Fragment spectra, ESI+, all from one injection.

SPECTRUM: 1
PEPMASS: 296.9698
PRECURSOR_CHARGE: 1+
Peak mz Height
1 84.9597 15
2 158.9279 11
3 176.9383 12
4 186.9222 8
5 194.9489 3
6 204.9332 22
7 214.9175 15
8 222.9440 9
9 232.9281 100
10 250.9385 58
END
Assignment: Reads as inorganic or metal-containing ion. Confidence 0.80. Retention 384 s.

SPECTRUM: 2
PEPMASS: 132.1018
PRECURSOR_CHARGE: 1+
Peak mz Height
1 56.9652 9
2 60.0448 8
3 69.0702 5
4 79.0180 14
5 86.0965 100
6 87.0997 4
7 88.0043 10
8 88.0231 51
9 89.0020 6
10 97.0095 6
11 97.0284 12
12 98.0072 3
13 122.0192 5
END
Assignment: [M+H]+ of C6H13NO2; a weak lead is Leucine, CC(C)CC(N)C(=O)O or something close to it. Confidence 0.50. Retention 385 s.
Peaks:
  60.0448 C2H6NO+ loss of C4H8O
  69.0702 C5H9+ loss of CH5NO2
  86.0965 C5H12N+ loss of CH2O2
Candidates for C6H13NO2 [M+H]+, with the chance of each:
  Leucine, CC(C)CC(N)C(=O)O (0.50)
  Isoleucine, CCC(C)C(N)C(=O)O (0.08)
  Norleucine, CCCCC(N)C(=O)O (0.03)
  not listed (0.39)

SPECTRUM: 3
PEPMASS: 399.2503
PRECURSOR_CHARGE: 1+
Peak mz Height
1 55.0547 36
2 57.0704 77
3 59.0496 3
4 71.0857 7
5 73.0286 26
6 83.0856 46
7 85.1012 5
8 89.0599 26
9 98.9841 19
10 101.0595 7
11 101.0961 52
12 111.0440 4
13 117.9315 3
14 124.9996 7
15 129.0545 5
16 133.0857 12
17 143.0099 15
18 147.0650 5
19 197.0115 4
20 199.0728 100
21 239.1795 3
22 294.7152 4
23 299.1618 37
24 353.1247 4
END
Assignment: Tentatively Tri(butoxyethyl)phosphate, CCCCOCCOP(=O)(OCCOCCCC)OCCOCCCC (C18H39O7P, [M+H]+). Likely class: Organic phosphoric acids and derivatives. Confidence 0.57. Retention 385 s.
Peaks:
  55.0547 C4H7+
  57.0704 C4H9+
  71.0857 C5H11+
  73.0286 C3H5O2+
  83.0856 C6H11+
  85.1012 C6H13+
  89.0599 C4H9O2+
  98.9841 H4O4P+
  101.0595 C5H9O2+
  101.0961 C6H13O+
  124.9996 C2H6O4P+
  129.0545 C6H9O3+
  133.0857 C6H13O3+
  143.0099 C2H8O5P+
  147.0650 C6H11O4+
  199.0728 C6H16O5P+
  299.1618 C12H28O6P+
Candidates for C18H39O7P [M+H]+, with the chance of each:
  Tri(butoxyethyl)phosphate, CCCCOCCOP(=O)(OCCOCCCC)OCCOCCCC (0.57)
  not listed (0.43)

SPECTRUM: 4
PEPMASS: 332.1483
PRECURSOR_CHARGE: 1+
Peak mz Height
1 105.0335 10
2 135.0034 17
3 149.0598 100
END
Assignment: Likely Diethylene glycol dibenzoate, O=C(OCCOCCOC(=O)c1ccccc1)c1ccccc1 (C18H18O5, [M+NH4]+). Confidence 0.71. Retention 386 s.
Peaks:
  105.0335 C7H5O+ benzoyl
  149.0598 C9H9O2+ (piece *CCOC(=O)c1ccccc1)
Candidates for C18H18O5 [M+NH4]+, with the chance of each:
  Diethylene glycol dibenzoate, O=C(OCCOCCOC(=O)c1ccccc1)c1ccccc1 (0.71)
  not listed (0.29)

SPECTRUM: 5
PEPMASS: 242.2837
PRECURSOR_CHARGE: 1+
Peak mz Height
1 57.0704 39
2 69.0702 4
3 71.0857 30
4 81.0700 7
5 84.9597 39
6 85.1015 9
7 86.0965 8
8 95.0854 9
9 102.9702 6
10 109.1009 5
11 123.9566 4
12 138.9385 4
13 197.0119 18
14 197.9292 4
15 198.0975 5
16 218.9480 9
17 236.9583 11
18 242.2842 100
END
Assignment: The ion is C16H36N+. Retention 387 s.

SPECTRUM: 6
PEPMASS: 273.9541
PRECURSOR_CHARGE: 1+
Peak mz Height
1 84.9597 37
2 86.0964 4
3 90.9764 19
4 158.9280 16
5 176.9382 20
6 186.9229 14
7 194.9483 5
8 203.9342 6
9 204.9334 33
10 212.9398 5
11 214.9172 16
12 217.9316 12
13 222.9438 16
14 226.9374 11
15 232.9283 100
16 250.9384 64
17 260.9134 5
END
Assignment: Reads as inorganic or metal-containing ion. Confidence 0.80. Retention 387 s.

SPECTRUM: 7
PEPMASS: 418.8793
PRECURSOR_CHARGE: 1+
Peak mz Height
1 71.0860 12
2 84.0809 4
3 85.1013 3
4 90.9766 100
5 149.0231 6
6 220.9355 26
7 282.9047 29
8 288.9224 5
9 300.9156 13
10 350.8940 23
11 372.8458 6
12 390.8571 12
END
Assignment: Reads as inorganic or metal-containing ion. Confidence 0.80. Retention 388 s.

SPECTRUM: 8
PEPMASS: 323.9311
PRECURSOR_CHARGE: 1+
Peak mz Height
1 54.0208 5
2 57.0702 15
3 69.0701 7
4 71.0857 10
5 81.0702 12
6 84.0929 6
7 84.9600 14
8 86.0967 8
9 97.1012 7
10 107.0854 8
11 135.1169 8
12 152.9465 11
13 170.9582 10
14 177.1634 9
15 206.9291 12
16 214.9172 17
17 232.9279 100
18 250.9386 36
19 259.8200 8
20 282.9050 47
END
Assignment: Reads as inorganic or metal-containing ion. Confidence 0.80. Retention 391 s.

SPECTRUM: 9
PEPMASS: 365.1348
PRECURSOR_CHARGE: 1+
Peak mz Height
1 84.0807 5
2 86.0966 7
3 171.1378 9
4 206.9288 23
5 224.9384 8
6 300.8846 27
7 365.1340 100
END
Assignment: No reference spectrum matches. No formula scored well. Small ions: 86.0966 C5H12N+, 84.0807 C5H10N+. Retention 392 s.

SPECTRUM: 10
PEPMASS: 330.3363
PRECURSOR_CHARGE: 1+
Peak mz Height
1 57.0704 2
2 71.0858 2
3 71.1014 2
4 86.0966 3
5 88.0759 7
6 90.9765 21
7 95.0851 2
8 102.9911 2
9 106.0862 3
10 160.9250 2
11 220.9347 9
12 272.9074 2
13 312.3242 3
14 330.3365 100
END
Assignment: The ion is C20H44NO2+. Retention 393 s.

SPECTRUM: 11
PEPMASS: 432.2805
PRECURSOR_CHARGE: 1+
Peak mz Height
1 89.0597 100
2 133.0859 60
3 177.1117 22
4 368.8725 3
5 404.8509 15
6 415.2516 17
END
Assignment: Likely Nonaethylene glycol, OCCOCCOCCOCCOCCOCCOCCOCCOCCO (C18H38O10, [M+NH4]+). Confidence 0.87. Retention 394 s.
Peaks:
  89.0597 C4H9O2+ (piece *CCOCCO)
  133.0859 C6H13O3+ (piece *CCOCCOCCO)
  177.1117 C8H17O4+ (piece *CCOCCOCCOCCO)
  415.2516 C18H39O10+ loss of NH3
Candidates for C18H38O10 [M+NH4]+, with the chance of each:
  Nonaethylene glycol, OCCOCCOCCOCCOCCOCCOCCOCCOCCO (0.87)
  not listed (0.13)

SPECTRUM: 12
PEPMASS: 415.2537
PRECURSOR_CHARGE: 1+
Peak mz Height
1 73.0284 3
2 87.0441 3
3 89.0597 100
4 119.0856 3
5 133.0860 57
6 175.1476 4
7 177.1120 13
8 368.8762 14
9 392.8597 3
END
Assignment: Tentatively Nonaethylene glycol, OCCOCCOCCOCCOCCOCCOCCOCCOCCO (C18H38O10, [M+H]+). Confidence 0.60. Retention 394 s.
Peaks:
  89.0597 C4H9O2+
  133.0860 C6H13O3+
  177.1120 C8H17O4+
Candidates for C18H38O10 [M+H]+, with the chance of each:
  Nonaethylene glycol, OCCOCCOCCOCCOCCOCCOCCOCCOCCO (0.60)
  not listed (0.40)

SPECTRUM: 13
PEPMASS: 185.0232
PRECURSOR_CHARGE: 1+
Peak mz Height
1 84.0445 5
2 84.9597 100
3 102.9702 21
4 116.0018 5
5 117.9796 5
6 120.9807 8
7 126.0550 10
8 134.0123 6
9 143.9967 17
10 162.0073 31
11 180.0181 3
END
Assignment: Reads as calcium adduct ion (CaC5H9N2O3+). Confidence 0.93. Retention 395 s.

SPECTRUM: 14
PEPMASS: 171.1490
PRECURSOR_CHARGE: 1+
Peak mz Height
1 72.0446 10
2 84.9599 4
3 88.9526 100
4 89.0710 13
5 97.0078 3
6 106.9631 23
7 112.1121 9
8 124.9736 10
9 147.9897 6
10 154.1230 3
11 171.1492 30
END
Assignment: Tentative composition C9H19N2O+. Some main peaks are unassigned, so the spectrum may be mixed. Retention 395 s.

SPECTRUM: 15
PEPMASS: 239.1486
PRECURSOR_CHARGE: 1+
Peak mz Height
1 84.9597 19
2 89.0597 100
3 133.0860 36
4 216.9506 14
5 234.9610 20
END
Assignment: Likely pentaethylene glycol, OCCOCCOCCOCCOCCO (C10H22O6, [M+H]+). Likely class: Organooxygen compounds. Confidence 0.86. Retention 396 s.
Peaks:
  89.0597 C4H9O2+ (piece *CCOCCO)
  133.0860 C6H13O3+ (piece *CCOCCOCCO)
Candidates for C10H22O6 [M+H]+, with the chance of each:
  pentaethylene glycol, OCCOCCOCCOCCOCCO (0.86)
  not listed (0.14)

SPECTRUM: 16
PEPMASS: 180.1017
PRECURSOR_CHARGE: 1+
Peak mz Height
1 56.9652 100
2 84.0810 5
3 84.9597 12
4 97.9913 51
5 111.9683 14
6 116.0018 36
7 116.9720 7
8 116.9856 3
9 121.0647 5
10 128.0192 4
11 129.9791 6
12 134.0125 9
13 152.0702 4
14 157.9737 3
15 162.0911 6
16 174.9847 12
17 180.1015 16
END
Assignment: Tentative composition C10H14NO2+. Some main peaks are unassigned, so the spectrum may be mixed. Retention 398 s.

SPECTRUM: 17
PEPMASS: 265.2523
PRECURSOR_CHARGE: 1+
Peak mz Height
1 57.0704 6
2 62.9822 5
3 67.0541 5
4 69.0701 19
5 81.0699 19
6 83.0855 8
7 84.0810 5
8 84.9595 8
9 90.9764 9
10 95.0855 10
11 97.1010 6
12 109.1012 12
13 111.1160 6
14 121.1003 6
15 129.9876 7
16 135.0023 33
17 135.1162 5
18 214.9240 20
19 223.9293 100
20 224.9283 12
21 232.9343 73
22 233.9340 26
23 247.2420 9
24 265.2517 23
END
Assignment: Tentative composition C18H33O+. Possibly formed in the source. Some main peaks are unassigned, so the spectrum may be mixed. Retention 398 s.

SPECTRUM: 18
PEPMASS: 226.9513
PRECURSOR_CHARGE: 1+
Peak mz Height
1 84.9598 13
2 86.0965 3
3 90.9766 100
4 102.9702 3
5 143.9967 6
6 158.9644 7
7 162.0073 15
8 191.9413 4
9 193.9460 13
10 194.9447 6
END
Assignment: Reads as inorganic or metal-containing ion. Confidence 0.80. Retention 399 s.

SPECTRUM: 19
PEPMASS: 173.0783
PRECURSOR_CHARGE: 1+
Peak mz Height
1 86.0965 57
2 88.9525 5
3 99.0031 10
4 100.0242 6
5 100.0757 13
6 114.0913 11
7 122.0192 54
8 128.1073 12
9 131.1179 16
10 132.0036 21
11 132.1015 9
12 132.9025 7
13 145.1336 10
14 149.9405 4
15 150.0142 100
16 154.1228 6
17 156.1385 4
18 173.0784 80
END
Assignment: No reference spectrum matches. No formula scored well. Small ions: 100.0757 C5H10NO+. Retention 399 s.

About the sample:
MS platform: Q Exactive
Study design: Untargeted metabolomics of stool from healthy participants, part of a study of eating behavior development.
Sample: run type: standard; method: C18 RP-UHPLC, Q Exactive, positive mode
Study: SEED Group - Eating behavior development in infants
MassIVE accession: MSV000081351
